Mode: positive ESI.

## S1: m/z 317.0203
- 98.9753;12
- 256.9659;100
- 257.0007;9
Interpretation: Likely inorganic or metal-containing ion. RT 18.1 min.

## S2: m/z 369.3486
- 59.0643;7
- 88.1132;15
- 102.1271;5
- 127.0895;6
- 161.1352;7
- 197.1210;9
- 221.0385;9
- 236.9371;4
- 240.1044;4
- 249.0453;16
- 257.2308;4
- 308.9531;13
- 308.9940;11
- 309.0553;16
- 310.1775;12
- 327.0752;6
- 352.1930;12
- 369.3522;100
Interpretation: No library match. No confident formula. Small ions: 102.1271 C6H16N+, 88.1132 C5H14N+. RT 16.6 min.

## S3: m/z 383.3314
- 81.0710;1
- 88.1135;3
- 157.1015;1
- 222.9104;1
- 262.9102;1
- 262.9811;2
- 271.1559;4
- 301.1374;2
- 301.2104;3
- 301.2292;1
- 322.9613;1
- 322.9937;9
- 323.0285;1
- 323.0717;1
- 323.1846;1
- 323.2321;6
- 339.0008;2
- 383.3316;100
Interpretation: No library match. No confident formula. Small ions: 157.1015 C12H13+, 81.0710 C6H9+. RT 12.6 min.

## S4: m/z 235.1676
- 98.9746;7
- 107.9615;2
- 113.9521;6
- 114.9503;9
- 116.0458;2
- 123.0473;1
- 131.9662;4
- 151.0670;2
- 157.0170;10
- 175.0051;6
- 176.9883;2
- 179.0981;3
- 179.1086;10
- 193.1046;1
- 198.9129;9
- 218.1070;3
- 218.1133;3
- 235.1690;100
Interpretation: Best ion formula, uncertain: C15H23O2+. This spectrum alone may not be enough to confirm it. RT 15.3 min.

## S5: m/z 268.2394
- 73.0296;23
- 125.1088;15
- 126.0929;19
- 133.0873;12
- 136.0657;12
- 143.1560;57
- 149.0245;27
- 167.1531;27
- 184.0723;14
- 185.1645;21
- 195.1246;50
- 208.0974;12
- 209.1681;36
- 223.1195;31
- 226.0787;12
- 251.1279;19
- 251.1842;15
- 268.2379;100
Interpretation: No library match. No confident formula. RT 11.5 min.

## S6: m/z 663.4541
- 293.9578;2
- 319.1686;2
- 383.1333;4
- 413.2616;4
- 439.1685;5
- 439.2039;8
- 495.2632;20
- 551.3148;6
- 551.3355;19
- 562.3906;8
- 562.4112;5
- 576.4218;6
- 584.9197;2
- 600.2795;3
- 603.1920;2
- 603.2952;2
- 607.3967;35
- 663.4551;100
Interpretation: Best ion formula, uncertain: C42H64O4P+. A better scan would help confirm this. RT 14.9 min.

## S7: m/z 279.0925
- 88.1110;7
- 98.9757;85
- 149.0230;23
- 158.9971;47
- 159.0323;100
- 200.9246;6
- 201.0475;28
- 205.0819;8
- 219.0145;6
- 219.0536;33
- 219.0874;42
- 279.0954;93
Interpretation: Likely metal adduct ion. RT 11.7 min.

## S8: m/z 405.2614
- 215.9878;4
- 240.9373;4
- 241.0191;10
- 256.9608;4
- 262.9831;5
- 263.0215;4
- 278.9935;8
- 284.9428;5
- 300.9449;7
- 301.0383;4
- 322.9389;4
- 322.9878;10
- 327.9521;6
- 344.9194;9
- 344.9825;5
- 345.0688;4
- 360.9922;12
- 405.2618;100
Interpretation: Best ion formula, uncertain: C22H38NaO5+. RT 17.7 min.

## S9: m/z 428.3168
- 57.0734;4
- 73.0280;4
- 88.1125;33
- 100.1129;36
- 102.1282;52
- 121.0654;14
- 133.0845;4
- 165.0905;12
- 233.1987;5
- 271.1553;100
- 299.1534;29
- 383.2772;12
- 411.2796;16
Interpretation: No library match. No confident formula. Small ions: 121.0654 C8H9O+, 102.1282 C6H16N+, 100.1129 C6H14N+, 88.1125 C5H14N+. RT 19.5 min.

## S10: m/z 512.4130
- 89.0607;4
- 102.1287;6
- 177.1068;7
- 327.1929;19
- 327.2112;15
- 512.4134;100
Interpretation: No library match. No confident formula. Small ions: 102.1287 C6H16N+, 89.0607 C4H9O2+. RT 11.2 min.

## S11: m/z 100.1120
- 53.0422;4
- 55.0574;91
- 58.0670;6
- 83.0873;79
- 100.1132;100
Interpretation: Best ion formula, uncertain: C6H14N+. A better scan would help confirm this. RT 11.4 min.

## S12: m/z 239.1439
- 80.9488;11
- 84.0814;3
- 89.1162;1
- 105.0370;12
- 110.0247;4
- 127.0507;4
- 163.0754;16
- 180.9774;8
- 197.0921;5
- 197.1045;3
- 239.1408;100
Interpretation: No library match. No confident formula. RT 17.4 min.

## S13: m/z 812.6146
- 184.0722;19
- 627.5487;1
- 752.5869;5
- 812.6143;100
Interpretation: Best ion formula, uncertain: C46H87NO8P+. RT 11.2 min.

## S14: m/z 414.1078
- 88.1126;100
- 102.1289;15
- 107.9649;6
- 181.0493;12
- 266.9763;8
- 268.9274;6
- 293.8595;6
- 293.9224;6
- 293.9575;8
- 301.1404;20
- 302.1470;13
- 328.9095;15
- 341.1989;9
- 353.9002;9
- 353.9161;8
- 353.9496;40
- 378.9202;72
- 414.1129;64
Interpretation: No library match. No confident formula. Small ions: 102.1289 C6H16N+, 88.1126 C5H14N+. RT 15.9 min.

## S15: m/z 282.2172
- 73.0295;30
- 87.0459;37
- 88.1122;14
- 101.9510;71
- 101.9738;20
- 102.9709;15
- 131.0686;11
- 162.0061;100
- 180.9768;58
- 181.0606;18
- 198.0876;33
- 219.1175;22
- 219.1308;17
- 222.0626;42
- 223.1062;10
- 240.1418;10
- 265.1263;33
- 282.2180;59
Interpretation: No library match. No confident formula. Small ions: 88.1122 C5H14N+, 73.0295 C3H5O2+. RT 19.8 min.

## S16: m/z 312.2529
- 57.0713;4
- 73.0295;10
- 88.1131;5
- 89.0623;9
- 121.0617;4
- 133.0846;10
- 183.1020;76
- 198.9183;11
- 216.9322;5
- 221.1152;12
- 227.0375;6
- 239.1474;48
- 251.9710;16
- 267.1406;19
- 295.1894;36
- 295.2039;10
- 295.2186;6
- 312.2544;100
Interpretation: Best ion formula, uncertain: C18H34NO3+. RT 12.3 min.

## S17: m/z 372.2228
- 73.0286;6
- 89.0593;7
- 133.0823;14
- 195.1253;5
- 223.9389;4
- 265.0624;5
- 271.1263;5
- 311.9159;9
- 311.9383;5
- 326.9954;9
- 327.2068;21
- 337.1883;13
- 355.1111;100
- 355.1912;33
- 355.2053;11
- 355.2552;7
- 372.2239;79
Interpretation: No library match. No confident formula. Mass differences fit H2O + NH3 to 337.1883. Small ions: 89.0593 C4H9O2+, 73.0286 C3H5O2+. RT 18.9 min.

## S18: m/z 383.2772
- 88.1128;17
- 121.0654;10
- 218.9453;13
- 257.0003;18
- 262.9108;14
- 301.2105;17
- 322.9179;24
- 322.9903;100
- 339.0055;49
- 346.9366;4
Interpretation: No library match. No confident formula. Small ions: 121.0654 C8H9O+, 88.1128 C5H14N+. RT 13.7 min.

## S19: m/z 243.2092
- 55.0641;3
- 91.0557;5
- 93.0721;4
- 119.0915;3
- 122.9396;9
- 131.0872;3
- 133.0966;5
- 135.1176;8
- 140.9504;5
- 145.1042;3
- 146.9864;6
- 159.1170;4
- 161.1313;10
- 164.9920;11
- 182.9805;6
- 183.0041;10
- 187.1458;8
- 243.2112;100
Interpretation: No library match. No confident formula. Small ions: 159.1170 C12H15+, 135.1176 C10H15+. RT 10.9 min.

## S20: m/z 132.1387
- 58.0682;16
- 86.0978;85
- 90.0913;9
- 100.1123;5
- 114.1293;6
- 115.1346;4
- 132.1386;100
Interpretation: Best ion formula, uncertain: C7H18NO+. A better scan would help confirm this. RT 11.3 min.

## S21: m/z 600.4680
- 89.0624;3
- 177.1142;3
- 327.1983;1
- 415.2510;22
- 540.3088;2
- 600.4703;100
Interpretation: Composition C30H66NO10+; not identified further. RT 11.2 min.

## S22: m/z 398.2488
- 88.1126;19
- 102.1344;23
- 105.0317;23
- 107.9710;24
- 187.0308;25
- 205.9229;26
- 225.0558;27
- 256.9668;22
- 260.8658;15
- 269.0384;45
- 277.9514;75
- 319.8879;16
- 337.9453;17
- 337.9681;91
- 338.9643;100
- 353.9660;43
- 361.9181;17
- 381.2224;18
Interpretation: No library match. No confident formula. Mass differences fit NH3 to 381.2224. Small ions: 88.1126 C5H14N+. RT 16.0 min.

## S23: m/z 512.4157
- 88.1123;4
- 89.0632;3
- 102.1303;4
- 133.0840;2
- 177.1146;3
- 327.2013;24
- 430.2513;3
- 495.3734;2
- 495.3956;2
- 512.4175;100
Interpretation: Best ion formula, uncertain: C26H58NO8+. This spectrum alone may not be enough to confirm it. RT 13.6 min.
Annotated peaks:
177.1146 C11H15NO+•
327.2013 C14H31O8+
512.4175 C26H58NO8+ (precursor)
Ranked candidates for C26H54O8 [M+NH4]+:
Dodecylheptaglycol, CCCCCCCCCCCCOCCOCCOCCOCCOCCOCCOCCO, p=0.39
not listed, p=0.61

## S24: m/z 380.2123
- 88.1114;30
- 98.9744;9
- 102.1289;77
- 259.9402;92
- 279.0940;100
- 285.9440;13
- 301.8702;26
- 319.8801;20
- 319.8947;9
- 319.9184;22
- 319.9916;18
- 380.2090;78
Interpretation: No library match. No confident formula. Small ions: 102.1289 C6H16N+, 88.1114 C5H14N+. RT 14.8 min.

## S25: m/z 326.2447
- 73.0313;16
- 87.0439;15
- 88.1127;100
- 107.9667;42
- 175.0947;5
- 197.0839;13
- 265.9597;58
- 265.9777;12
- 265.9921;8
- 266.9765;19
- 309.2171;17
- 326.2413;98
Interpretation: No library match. No confident formula. Small ions: 88.1127 C5H14N+, 87.0439 C4H7O2+. RT 14.3 min.

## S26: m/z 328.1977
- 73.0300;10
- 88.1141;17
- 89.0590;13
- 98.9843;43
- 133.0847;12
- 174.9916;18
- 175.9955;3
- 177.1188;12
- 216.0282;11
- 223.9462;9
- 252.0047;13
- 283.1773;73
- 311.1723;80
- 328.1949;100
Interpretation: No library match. No confident formula. Mass differences fit NH3 to 311.1723, CH3NO to 283.1773. Small ions: 89.0590 C4H9O2+. RT 13.2 min.

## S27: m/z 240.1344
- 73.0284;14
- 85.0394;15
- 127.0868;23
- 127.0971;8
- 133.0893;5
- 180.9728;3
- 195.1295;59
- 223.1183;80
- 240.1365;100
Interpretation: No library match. No confident formula. Small ions: 85.0394 C3H5N2O+, 73.0284 C3H5O2+. RT 18.3 min.

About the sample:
Run type: pooled QC
Method: QTOF positive mode
Project: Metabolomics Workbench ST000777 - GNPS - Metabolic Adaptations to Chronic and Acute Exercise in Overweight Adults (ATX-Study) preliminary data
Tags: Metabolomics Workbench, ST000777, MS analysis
